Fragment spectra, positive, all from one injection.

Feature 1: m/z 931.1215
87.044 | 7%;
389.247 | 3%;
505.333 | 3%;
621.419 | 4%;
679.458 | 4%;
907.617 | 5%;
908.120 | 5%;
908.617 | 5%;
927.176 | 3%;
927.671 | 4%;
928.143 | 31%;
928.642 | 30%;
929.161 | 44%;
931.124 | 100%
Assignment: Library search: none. Formula: undetermined. By mass alone: 87.044 C4H7O2+. RT = 9.7 min

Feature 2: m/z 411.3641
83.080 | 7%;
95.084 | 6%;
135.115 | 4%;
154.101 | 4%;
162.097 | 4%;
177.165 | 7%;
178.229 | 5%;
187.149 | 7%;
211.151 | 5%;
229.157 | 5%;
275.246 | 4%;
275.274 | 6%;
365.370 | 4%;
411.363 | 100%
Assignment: Tentative composition C29H47O+. A better scan would help confirm this. RT = 9.7 min

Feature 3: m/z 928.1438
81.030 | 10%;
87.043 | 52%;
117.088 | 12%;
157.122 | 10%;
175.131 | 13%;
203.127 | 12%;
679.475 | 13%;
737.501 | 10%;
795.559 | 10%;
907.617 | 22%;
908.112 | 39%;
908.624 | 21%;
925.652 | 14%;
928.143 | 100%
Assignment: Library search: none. Formula: undetermined. By mass alone: 157.122 C9H17O2+, 87.043 C4H7O2+. RT = 9.7 min

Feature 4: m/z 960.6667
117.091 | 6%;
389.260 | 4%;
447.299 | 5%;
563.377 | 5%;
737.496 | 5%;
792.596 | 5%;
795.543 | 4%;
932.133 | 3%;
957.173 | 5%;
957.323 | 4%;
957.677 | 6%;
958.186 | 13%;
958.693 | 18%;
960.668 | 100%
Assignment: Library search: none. Formula: undetermined. By mass alone: 117.091 C6H13O2+. RT = 9.7 min

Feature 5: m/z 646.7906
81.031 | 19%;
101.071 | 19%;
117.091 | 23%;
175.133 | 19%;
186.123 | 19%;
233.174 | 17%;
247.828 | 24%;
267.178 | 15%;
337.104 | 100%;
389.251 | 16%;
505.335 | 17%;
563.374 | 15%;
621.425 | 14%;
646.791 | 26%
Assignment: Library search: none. Formula: undetermined. By mass alone: 117.091 C6H13O2+, 101.071 C4H9N2O+. RT = 9.7 min

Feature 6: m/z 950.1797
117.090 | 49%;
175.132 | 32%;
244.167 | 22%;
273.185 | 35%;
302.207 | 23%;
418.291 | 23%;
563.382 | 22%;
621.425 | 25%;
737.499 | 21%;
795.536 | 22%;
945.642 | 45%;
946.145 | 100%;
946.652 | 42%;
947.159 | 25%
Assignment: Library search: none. Formula: undetermined. By mass alone: 117.090 C6H13O2+. RT = 9.7 min

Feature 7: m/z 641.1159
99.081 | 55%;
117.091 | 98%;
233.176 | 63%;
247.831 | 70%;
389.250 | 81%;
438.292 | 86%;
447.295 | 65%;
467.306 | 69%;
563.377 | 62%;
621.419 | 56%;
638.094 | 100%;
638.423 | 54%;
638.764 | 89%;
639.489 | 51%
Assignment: Tentative composition C30H25O16+. A better scan would help confirm this. Some main peaks are unassigned, so the spectrum may be mixed. RT = 9.7 min

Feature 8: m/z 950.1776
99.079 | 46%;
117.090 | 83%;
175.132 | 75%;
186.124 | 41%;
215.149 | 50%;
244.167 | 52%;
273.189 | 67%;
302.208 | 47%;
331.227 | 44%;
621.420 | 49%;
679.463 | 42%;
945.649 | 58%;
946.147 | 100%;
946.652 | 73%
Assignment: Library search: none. Formula: undetermined. RT = 9.8 min

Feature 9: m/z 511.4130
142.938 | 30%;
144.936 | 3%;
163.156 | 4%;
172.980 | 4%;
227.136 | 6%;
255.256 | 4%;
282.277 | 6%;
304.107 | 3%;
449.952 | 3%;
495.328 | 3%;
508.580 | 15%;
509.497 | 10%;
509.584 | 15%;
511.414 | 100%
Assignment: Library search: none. Formula: undetermined. RT = 9.8 min

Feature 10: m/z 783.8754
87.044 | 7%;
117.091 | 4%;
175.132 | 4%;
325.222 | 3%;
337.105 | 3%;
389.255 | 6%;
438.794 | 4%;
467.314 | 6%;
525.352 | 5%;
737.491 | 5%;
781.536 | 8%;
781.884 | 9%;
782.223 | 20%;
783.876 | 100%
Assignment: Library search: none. Formula: undetermined. By mass alone: 117.091 C6H13O2+, 87.044 C4H7O2+. RT = 9.8 min

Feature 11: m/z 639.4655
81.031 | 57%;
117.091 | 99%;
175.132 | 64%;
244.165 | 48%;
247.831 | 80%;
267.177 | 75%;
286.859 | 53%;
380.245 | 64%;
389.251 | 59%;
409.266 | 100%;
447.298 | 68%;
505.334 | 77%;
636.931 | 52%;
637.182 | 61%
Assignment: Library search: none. Formula: undetermined. By mass alone: 117.091 C6H13O2+. RT = 9.8 min

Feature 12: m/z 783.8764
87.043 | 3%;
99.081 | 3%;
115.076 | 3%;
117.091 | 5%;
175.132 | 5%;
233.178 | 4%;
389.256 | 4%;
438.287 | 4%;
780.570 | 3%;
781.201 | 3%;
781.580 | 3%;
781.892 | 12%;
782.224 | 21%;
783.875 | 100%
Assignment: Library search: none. Formula: undetermined. By mass alone: 117.091 C6H13O2+, 115.076 C6H11O2+, 87.043 C4H7O2+. RT = 9.8 min

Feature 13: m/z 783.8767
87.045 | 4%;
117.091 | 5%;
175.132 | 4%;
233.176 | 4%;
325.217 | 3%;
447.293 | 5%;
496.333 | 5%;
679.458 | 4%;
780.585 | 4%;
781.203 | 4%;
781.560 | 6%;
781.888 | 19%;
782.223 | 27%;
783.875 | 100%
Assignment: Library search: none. Formula: undetermined. By mass alone: 117.091 C6H13O2+, 87.045 C4H7O2+. RT = 9.8 min

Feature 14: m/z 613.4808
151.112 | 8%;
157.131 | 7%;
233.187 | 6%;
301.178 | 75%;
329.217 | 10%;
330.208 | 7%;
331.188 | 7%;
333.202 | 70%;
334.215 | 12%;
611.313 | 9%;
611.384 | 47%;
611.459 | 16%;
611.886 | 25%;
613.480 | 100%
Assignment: Tentative composition C39H65O5+. A better scan would help confirm this. RT = 9.8 min

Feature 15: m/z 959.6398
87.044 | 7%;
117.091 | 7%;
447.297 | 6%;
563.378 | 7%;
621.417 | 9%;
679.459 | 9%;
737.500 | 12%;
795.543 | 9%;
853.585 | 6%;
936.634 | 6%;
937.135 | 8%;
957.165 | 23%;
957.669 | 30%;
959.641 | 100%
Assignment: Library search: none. Formula: undetermined. By mass alone: 117.091 C6H13O2+, 87.044 C4H7O2+. RT = 9.8 min

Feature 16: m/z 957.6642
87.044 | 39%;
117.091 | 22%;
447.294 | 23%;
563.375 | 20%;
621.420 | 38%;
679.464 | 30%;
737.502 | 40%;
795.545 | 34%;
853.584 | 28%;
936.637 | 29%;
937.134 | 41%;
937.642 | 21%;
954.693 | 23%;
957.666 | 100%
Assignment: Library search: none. Formula: undetermined. By mass alone: 117.091 C6H13O2+, 87.044 C4H7O2+. RT = 9.9 min

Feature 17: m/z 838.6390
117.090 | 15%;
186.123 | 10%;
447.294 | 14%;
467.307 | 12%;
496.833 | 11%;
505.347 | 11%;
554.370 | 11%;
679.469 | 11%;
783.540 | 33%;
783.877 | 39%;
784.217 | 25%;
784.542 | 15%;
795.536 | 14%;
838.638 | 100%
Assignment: Tentative composition C46H89NNaO10+. This ion alone may not settle the call. RT = 9.9 min

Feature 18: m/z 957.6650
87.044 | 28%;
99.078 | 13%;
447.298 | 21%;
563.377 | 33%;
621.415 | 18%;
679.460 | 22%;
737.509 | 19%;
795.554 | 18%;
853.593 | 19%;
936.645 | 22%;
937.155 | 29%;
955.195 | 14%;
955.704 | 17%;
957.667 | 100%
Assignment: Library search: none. Formula: undetermined. By mass alone: 87.044 C4H7O2+. RT = 9.9 min

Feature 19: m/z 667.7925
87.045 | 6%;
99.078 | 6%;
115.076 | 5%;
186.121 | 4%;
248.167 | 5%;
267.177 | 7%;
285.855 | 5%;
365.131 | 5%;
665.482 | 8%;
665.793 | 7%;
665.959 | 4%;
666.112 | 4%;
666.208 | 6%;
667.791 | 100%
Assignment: Reads as inorganic or metal-containing ion. A better scan would help confirm this. RT = 9.9 min

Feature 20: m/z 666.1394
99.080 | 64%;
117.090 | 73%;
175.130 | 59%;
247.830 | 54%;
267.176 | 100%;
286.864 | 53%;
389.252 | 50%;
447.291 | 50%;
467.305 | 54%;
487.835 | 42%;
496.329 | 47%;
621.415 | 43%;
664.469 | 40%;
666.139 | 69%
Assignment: Reads as inorganic or metal-containing ion. A better scan would help confirm this. RT = 9.9 min

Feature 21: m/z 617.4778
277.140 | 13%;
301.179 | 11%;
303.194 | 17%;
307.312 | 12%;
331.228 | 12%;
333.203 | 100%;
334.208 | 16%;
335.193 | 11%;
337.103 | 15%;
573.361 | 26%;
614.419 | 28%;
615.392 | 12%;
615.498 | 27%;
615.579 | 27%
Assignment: Tentative composition C38H65O6+. A better scan would help confirm this. Some main peaks are unassigned, so the spectrum may be mixed. RT = 9.9 min

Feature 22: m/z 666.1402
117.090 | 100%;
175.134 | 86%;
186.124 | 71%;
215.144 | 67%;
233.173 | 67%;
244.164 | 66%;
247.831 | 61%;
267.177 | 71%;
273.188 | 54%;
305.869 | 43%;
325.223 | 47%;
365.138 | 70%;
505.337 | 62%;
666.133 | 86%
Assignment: Reads as inorganic or metal-containing ion. A better scan would help confirm this. RT = 9.9 min

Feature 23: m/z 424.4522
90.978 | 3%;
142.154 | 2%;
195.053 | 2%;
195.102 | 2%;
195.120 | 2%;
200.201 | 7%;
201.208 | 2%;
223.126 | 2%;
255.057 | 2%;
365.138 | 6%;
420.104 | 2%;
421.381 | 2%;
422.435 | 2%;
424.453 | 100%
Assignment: Tentative composition C28H58NO+. A better scan would help confirm this. RT = 9.9 min

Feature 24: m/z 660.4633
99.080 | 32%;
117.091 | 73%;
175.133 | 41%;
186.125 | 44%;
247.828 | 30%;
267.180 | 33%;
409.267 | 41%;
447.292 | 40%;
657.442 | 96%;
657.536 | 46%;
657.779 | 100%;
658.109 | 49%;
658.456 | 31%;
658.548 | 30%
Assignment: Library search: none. Formula: undetermined. By mass alone: 117.091 C6H13O2+, 99.080 C6H11O+. RT = 9.9 min

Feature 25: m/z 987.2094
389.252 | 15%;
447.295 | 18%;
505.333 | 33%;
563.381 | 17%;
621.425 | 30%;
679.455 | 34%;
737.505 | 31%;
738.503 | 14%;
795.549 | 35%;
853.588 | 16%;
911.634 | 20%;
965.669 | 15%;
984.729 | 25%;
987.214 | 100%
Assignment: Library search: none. Formula: undetermined. RT = 9.9 min

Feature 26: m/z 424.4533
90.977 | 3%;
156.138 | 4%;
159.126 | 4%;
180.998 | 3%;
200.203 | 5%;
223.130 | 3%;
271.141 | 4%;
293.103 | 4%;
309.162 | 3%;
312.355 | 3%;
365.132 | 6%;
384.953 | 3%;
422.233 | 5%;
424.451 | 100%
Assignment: Tentative composition C28H58NO+. A better scan would help confirm this. RT = 10.0 min

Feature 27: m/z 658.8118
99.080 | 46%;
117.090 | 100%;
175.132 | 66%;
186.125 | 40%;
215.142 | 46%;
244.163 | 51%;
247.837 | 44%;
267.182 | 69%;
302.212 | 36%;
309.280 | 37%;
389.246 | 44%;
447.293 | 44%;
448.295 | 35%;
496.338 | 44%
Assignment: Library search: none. Formula: undetermined. By mass alone: 99.080 C6H11O+. RT = 10.0 min

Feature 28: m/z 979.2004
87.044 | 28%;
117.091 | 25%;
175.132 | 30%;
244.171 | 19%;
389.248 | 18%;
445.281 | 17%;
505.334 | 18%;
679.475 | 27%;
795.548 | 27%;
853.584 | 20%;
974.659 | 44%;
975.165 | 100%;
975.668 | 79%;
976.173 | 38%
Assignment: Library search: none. Formula: undetermined. By mass alone: 117.091 C6H13O2+, 87.044 C4H7O2+. RT = 10.0 min

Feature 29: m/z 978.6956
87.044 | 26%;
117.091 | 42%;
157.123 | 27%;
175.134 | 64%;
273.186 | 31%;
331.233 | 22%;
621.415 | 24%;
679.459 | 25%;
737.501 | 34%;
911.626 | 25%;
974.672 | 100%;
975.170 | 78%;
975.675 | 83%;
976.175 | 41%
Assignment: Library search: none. Formula: undetermined. By mass alone: 157.123 C9H17O2+, 117.091 C6H13O2+, 87.044 C4H7O2+. RT = 10.0 min

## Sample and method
Organism: Homo sapiens
Mass spectrometer: maXis
Material: feces
Data set: Danone fermentation study
Repository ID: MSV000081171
